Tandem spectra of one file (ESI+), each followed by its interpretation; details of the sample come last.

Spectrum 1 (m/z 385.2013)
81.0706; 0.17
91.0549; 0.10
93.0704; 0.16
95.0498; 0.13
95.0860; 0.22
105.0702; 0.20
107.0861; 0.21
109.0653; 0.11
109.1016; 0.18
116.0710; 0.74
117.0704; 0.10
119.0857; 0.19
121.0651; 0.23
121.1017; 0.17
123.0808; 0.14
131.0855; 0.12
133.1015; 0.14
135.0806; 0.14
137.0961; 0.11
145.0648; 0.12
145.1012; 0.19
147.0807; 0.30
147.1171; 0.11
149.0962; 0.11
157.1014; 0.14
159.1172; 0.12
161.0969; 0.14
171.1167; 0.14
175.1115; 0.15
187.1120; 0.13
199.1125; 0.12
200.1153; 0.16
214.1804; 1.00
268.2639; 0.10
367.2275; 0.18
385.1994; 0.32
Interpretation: Tentative composition C23H29O5+. (p = 0.57). Elutes at 10.3 min.
Peaks: m/z 81.0706 C6H9+; m/z 91.0549 C7H7+; m/z 93.0704 C7H9+; m/z 95.0498 C6H7O+; m/z 95.0860 C7H11+; m/z 105.0702 C8H9+; m/z 107.0861 C8H11+; m/z 109.0653 C7H9O+; m/z 109.1016 C8H13+; m/z 117.0704 C9H9+; m/z 119.0857 C9H11+; m/z 121.0651 C8H9O+; m/z 121.1017 C9H13+; m/z 123.0808 C8H11O+; m/z 131.0855 C10H11+; m/z 135.0806 C9H11O+; m/z 137.0961 C9H13O+; m/z 145.0648 C10H9O+; m/z 147.0807 C10H11O+; m/z 147.1171 C11H15+; m/z 149.0962 C10H13O+; m/z 157.1014 C12H13+; m/z 159.1172 C12H15+; m/z 161.0969 C11H13O+; m/z 171.1167 C13H15+; m/z 175.1115 C12H15O+; m/z 187.1120 C13H15O+; m/z 199.1125 C14H15O+; m/z 385.1994 precursor

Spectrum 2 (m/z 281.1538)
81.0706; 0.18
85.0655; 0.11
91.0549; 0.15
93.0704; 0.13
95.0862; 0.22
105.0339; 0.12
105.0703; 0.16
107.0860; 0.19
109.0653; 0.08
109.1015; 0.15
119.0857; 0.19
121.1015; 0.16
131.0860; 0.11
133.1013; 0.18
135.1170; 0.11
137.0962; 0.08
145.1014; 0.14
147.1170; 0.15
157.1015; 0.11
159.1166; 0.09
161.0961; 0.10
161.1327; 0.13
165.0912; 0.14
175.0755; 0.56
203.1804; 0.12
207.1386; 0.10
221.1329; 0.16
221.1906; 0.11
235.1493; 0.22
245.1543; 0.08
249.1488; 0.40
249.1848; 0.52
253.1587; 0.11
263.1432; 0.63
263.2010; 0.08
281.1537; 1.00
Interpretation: Likely formula C19H20O2 ([M+H]+, ion C19H21O2+). (p = 0.82). Elutes at 10.3 min.
Peaks: m/z 81.0706 C6H9+; m/z 85.0655 C5H9O+; m/z 91.0549 C7H7+; m/z 93.0704 C7H9+; m/z 95.0862 C7H11+; m/z 105.0339 C7H5O+; m/z 105.0703 C8H9+; m/z 107.0860 C8H11+; m/z 109.0653 C7H9O+; m/z 109.1015 C8H13+; m/z 119.0857 C9H11+; m/z 121.1015 C9H13+; m/z 131.0860 C10H11+; m/z 135.1170 C10H15+; m/z 137.0962 C9H13O+; m/z 147.1170 C11H15+; m/z 157.1015 C12H13+; m/z 159.1166 C12H15+; m/z 161.0961 C11H13O+; m/z 161.1327 C12H17+; m/z 165.0912 C10H13O2+; m/z 175.0755 C11H11O2+; m/z 221.1329 C17H17+; m/z 235.1493 C18H19+; m/z 253.1587 C18H21O+; m/z 263.1432 C19H19O+; m/z 281.1537 precursor

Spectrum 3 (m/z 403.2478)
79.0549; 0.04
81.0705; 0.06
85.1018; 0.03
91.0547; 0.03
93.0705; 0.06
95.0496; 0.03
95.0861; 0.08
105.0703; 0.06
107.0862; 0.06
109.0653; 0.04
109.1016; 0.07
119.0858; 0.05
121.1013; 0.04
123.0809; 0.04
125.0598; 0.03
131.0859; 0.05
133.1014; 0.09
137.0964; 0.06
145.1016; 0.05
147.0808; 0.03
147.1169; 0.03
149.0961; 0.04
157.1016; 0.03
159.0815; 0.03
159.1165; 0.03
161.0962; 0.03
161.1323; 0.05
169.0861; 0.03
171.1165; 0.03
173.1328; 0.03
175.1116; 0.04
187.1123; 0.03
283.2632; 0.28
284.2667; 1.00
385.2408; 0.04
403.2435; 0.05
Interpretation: Likely formula C24H34O5 ([M+H]+, ion C24H35O5+). Much of the strong signal is not assigned to this ion. Elutes at 10.3 min.

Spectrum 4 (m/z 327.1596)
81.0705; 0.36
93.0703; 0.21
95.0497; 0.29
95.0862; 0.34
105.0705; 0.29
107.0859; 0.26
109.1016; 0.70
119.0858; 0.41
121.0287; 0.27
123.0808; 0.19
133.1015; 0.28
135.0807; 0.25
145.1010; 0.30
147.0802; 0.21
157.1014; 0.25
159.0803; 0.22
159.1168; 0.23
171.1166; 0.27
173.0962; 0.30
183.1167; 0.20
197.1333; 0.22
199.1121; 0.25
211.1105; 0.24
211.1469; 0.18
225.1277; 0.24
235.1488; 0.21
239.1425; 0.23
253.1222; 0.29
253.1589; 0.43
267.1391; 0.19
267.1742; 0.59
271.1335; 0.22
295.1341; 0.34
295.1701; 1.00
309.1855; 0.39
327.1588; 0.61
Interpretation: Composition C20H23O4+; not identified further. (p = 1.00). Elutes at 10.3 min.
Peaks: m/z 81.0705 C6H9+; m/z 93.0703 C7H9+; m/z 95.0497 C6H7O+; m/z 95.0862 C7H11+; m/z 105.0705 C8H9+; m/z 107.0859 C8H11+; m/z 109.1016 C8H13+; m/z 119.0858 C9H11+; m/z 121.0287 C7H5O2+; m/z 123.0808 C8H11O+; m/z 135.0807 C9H11O+; m/z 147.0802 C10H11O+; m/z 157.1014 C12H13+; m/z 159.0803 C11H11O+; m/z 159.1168 C12H15+; m/z 171.1166 C13H15+; m/z 173.0962 C12H13O+; m/z 183.1167 C14H15+; m/z 197.1333 C15H17+; m/z 199.1121 C14H15O+; m/z 225.1277 C16H17O+; m/z 235.1488 C18H19+; m/z 253.1589 C18H21O+; m/z 267.1391 C18H19O2+; m/z 271.1335 C17H19O3+; m/z 295.1341 C19H19O3+; m/z 327.1588 precursor

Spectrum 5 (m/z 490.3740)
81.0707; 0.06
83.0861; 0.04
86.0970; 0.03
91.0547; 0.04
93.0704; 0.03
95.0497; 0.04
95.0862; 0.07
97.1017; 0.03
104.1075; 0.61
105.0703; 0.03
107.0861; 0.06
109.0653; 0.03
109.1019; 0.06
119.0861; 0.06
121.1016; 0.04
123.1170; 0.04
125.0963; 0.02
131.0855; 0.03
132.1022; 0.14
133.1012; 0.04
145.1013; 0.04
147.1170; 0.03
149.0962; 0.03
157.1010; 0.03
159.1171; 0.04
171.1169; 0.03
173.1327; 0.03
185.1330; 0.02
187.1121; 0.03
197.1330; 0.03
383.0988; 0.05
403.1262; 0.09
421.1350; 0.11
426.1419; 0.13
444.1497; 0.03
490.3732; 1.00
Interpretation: Tentatively LDGCC 16:0, CCCCCCCCCCCCCCCC(=O)OCC(O)COC(OCC[N+](C)(C)C)C(=O)[O-] or a related isomer (C26H51NO7, [M+H]+). (p = 0.66). Elutes at 10.3 min.
Possible structures for C26H51NO7 [M+H]+ (probability): LDGCC 16:0, CCCCCCCCCCCCCCCC(=O)OCC(O)COC(OCC[N+](C)(C)C)C(=O)[O-]: 66%; other: 34%
Peaks: m/z 81.0707 C6H9+; m/z 83.0861 C6H11+; m/z 86.0970 C5H12N+; m/z 91.0547 C7H7+; m/z 93.0704 C7H9+; m/z 95.0497 C6H7O+; m/z 95.0862 C7H11+; m/z 97.1017 C7H13+; m/z 104.1075 C5H14NO+; m/z 105.0703 C8H9+; m/z 107.0861 C8H11+; m/z 109.0653 C7H9O+; m/z 109.1019 C8H13+; m/z 119.0861 C9H11+; m/z 121.1016 C9H13+; m/z 123.1170 C9H15+; m/z 131.0855 C10H11+; m/z 132.1022 C6H14NO2+; m/z 147.1170 C11H15+; m/z 149.0962 C10H13O+; m/z 157.1010 C12H13+; m/z 159.1171 C12H15+; m/z 171.1169 C13H15+; m/z 173.1327 C13H17+; m/z 185.1330 C14H17+; m/z 187.1121 C13H15O+; m/z 197.1330 C15H17+; m/z 490.3732 precursor

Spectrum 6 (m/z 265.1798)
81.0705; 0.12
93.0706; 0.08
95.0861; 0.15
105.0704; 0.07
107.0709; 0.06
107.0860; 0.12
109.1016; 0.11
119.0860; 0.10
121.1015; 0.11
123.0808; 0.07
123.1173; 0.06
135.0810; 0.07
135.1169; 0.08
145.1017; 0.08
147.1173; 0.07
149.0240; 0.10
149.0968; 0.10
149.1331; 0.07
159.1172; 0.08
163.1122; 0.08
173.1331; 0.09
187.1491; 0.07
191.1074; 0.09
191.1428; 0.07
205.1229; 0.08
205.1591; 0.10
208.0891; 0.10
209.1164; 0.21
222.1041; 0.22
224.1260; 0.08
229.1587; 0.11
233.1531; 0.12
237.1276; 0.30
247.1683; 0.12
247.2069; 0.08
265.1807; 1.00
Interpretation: Composition C16H25O3+; not identified further. (p = 1.00). Elutes at 10.3 min.
Peaks: m/z 81.0705 C6H9+; m/z 93.0706 C7H9+; m/z 95.0861 C7H11+; m/z 105.0704 C8H9+; m/z 107.0709 C4H11O3+; m/z 107.0860 C8H11+; m/z 109.1016 C8H13+; m/z 119.0860 C9H11+; m/z 121.1015 C9H13+; m/z 123.0808 C8H11O+; m/z 123.1173 C9H15+; m/z 135.0810 C9H11O+; m/z 135.1169 C10H15+; m/z 147.1173 C11H15+; m/z 149.0968 C10H13O+; m/z 149.1331 C11H17+; m/z 159.1172 C12H15+; m/z 163.1122 C11H15O+; m/z 173.1331 C13H17+; m/z 187.1491 C14H19+; m/z 191.1074 C12H15O2+; m/z 191.1428 C13H19O+; m/z 205.1229 C13H17O2+; m/z 205.1591 C14H21O+; m/z 229.1587 C16H21O+; m/z 265.1807 precursor

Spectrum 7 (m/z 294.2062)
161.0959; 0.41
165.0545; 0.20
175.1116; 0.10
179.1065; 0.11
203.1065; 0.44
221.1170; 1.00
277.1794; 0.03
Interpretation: Composition C17H28NO3+; not identified further. Elutes at 10.3 min.

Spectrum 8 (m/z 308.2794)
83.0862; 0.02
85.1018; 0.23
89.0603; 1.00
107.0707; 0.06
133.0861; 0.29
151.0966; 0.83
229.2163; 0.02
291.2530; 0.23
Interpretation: Tentatively 2-[2-(2-decoxyethoxy)ethoxy]ethanol, CCCCCCCCCCOCCOCCOCCO or a related isomer (C16H34O4, [M+NH4]+). Likely class: Organooxygen compounds. (p = 0.56). Elutes at 10.4 min.
Possible structures for C16H34O4 [M+NH4]+ (probability): 2-[2-(2-decoxyethoxy)ethoxy]ethanol, CCCCCCCCCCOCCOCCOCCO: 56%; 2-[2-[2-(8-methylnonoxy)ethoxy]ethoxy]ethanol, CC(C)CCCCCCCOCCOCCOCCO: 11%; other: 33%
Peaks: m/z 85.1018 C6H13+; m/z 107.0707 C4H11O3+; m/z 151.0966 C6H15O4+

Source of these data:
Source given for the study: environmental samples
MS platform: Q Exactive
Preparation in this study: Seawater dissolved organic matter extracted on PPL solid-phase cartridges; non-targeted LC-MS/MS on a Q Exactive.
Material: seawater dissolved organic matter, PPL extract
Extract: PPL solid-phase extraction
Setting: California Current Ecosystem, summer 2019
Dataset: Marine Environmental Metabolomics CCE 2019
